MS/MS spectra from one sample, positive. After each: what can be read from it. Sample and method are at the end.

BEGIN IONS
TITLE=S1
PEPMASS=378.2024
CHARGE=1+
281.149 9
261.124 8 C14H17N2O3+ (C5H11NO2 lost)
235.144 15 C13H19N2O2+ (C6H9NO3 lost)
233.128 23 C13H17N2O2+ (C6H11NO3 lost)
225.045 9
225.023 9
136.076 68 C8H10NO+
116.071 20 C5H10NO2+
86.097 9 C5H12N+
70.066 100 C4H8N+
END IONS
Tentatively Pro-Tyr-Val, CC(C)C(NC(=O)C(Cc1ccc(O)cc1)NC(=O)C1CCCN1)C(=O)O or a related isomer (C19H27N3O5, [M+H]+). Eluted at 0.8 min.
Candidates for C19H27N3O5 [M+H]+, with the chance of each: 0.20 Pro-Tyr-Val, CC(C)C(NC(=O)C(Cc1ccc(O)cc1)NC(=O)C1CCCN1)C(=O)O; 0.07 Val-Tyr-Pro, CC(C)C(N)C(=O)NC(Cc1ccc(O)cc1)C(=O)N1CCCC1C(=O)O; 0.06 Tyr-Val-Pro, CC(C)C(NC(=O)C(N)Cc1ccc(O)cc1)C(=O)N1CCCC1C(=O)O; 0.67 something else

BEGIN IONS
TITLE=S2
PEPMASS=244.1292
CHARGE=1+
244.129 14 C10H18N3O4+ precursor
227.103 4
147.076 30 C5H11N2O3+ (C5H7NO lost)
130.050 15 C5H8NO3+ (C5H10N2O lost)
84.045 3
70.066 100 C4H8N+ (C6H10N2O4 lost)
END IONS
Likely Pro-Gln, NC(=O)CCC(NC(=O)C1CCCN1)C(=O)O or a close isomer (C10H17N3O4, [M+H]+). Likely class: Carboxylic acids and derivatives. Eluted at 1.9 min.
Candidates for C10H17N3O4 [M+H]+, with the chance of each: 0.84 Pro-Gln, NC(=O)CCC(NC(=O)C1CCCN1)C(=O)O; 0.16 something else

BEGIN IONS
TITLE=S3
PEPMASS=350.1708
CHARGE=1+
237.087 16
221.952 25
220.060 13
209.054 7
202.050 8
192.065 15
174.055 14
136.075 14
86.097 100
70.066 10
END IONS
Formula candidates: C17H24N3O5+, score 0.10. By mass alone: 86.097 C5H12N+. Commonly read as 86.097 (leucine or isoleucine immonium), though other structures fit. Eluted at 1.2 min.

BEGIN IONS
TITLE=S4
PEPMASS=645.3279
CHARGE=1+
447.221 25
340.132 57
217.137 47 C10H21N2OS+
209.091 20 C8H11N5O2+•
181.097 22 C9H13N2O2+
120.081 14 C8H10N+
104.053 73 C4H10NS+
86.097 75 C5H12N+
70.066 100 C4H8N+
56.050 22 C3H6N+
END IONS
Ion formula probably C28H49N6O9S+. Eluted at 2.2 min.
Candidates for C28H48N6O9S [M+H]+, with the chance of each: 0.19 CCC(C)C(NC(=O)C(CCSC)NC(=O)C1CCCN1C(=O)C(N)CCC(=O)O)C(=O)NCC(=O)NC(C(=O)O)C(C)C; 0.81 something else

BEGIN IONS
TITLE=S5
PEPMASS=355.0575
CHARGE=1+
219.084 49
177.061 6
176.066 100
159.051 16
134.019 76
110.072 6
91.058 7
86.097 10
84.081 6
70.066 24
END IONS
Formula candidates: C12H16N2NaO7S+, score 0.09. By mass alone: 86.097 C5H12N+, 84.081 C5H10N+. Eluted at 0.3 min.

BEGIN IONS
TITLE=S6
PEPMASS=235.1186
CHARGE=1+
235.119 100 C11H15N4O2+ precursor
179.107 8
166.061 6 C7H8N3O2+ (C4H7N lost)
162.103 8 C9H12N3+ (C2H3NO2 lost)
136.076 7 C8H10NO+ (C3H5N3O lost)
120.081 17 C8H10N+ (C3H5N3O2 lost)
110.072 36 C5H8N3+ histidine immonium
70.066 21 C4H8N+ pyrrolinium (proline/pyrrolidine immonium)
60.045 5 C2H6NO+ (C9H9N3O lost)
57.070 10 C4H9+ (C7H6N4O2 lost)
END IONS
Likely Cyclo(his-pro), O=C1C(Cc2cnc[nH]2)N=C(O)C2CCCN12 (C11H14N4O2, [M+H]+). Likely class: Carboxylic acids and derivatives. Eluted at 1.0 min.
Candidates for C11H14N4O2 [M+H]+, with the chance of each: 0.77 Cyclo(his-pro), O=C1C(Cc2cnc[nH]2)N=C(O)C2CCCN12; 0.04 C=CCC1NC(=O)C(Cc2cnc[nH]2)NC1=O (in silico); 0.19 something else

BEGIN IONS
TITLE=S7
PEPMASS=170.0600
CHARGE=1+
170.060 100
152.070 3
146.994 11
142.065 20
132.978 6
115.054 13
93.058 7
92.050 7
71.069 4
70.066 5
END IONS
Composition C11H8NO+; not identified further. Eluted at 0.5 min.

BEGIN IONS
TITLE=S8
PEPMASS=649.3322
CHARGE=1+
649.333 100 C32H46N6NaO7+ precursor
536.248 93 C26H35N5NaO6+ (C6H11NO lost)
535.268 5
439.195 34
405.210 7
393.190 8
292.125 13 C9H18N5O6+
195.074 6 C7H12N2NaO3+
86.097 5 C5H12N+
70.066 11 C4H8N+
END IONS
Tentatively Isoleucine, L-prolyl-phenylalanyl-prolylglycyl-prolyl-, CCC(C)C(NC(=O)C1CCCN1C(=O)CNC(=O)C1CCCN1C(=O)C(Cc1ccccc1)NC(=O)C1CCCN1)C(=O)O or a related isomer (C32H46N6O7, [M+Na]+). Likely class: Polypeptides. Eluted at 2.6 min.
Candidates for C32H46N6O7 [M+Na]+, with the chance of each: 0.69 Isoleucine, L-prolyl-phenylalanyl-prolylglycyl-prolyl-, CCC(C)C(NC(=O)C1CCCN1C(=O)CNC(=O)C1CCCN1C(=O)C(Cc1ccccc1)NC(=O)C1CCCN1)C(=O)O; 0.03 CC(C)CC(NC(=O)C1CCCN1C(=O)CNC(=O)C1CCCN1C(=O)C(Cc1ccccc1)NC(=O)C1CCCN1)C(=O)O (in silico); 0.28 something else

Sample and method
The study covers: Botrytis cinerea, Bacillus subtilis
Acquired on: Q Exactive HF
Preparation in this study: Cell pellets extracted with 80% methanol; supernatants extracted with ethyl acetate; dried. UHPLC C18 (Kinetex 50x1 mm), 5 min water/acetonitrile formic acid gradient, Q Exactive HF, positive HESI, DDA.
Study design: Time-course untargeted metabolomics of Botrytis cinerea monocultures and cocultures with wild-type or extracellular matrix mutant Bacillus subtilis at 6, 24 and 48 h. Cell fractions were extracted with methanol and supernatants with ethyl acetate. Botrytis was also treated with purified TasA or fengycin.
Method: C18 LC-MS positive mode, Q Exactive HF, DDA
Title: Botrytis-Bacillus - Interaction
